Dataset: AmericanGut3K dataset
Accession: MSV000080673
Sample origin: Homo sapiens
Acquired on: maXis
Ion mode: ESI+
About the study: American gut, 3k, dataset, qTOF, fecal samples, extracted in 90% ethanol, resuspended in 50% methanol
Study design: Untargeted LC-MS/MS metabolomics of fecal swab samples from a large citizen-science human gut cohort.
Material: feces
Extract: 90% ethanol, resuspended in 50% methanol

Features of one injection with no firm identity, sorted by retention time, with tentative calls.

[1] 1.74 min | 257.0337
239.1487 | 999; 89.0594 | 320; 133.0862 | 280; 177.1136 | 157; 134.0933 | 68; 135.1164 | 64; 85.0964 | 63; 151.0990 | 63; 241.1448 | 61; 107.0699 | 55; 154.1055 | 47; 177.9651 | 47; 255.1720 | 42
Small ions: 107.0699 C4H11O3+, 89.0594 C4H9O2+. Commonly read as 89.0594 (polyethylene glycol unit), though other structures fit. Formula: undetermined. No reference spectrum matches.

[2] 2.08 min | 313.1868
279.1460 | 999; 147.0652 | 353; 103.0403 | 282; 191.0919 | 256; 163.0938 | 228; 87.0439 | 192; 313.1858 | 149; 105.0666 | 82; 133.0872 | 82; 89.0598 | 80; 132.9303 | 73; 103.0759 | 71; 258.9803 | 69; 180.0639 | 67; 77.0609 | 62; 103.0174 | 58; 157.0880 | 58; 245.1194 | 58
Small ions: 103.0759 C5H11O2+, 89.0598 C4H9O2+, 87.0439 C4H7O2+. Ranked ion formulas (unconfirmed): C14H25N4O4+, score 0.09. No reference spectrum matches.

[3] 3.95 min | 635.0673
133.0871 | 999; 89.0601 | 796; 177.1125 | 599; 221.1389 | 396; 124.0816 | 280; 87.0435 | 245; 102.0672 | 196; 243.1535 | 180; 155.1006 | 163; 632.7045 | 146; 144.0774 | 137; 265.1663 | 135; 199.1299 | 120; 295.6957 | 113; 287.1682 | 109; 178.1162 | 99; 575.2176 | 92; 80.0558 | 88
Small ions: 89.0601 C4H9O2+, 87.0435 C4H7O2+. Commonly read as 89.0601 (polyethylene glycol unit), though other structures fit. Formula: undetermined. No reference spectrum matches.

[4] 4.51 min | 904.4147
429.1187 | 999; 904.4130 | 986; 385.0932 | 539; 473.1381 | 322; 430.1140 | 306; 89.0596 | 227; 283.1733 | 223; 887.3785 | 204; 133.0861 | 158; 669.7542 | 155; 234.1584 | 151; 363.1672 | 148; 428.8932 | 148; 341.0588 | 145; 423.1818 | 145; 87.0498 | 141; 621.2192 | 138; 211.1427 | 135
Small ions: 89.0596 C4H9O2+. Commonly read as 89.0596 (polyethylene glycol unit), though other structures fit. Formula: undetermined. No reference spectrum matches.

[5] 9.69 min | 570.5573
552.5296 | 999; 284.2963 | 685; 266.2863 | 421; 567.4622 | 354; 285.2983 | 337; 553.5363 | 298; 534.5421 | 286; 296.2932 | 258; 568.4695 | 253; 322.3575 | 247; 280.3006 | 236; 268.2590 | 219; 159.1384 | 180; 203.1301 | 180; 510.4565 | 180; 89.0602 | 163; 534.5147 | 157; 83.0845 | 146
Small ions: 159.1384 C9H19O2+, 89.0602 C4H9O2+, 83.0845 C6H11+. Commonly read as 89.0602 (polyethylene glycol unit), though other structures fit. Formula: undetermined. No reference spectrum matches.
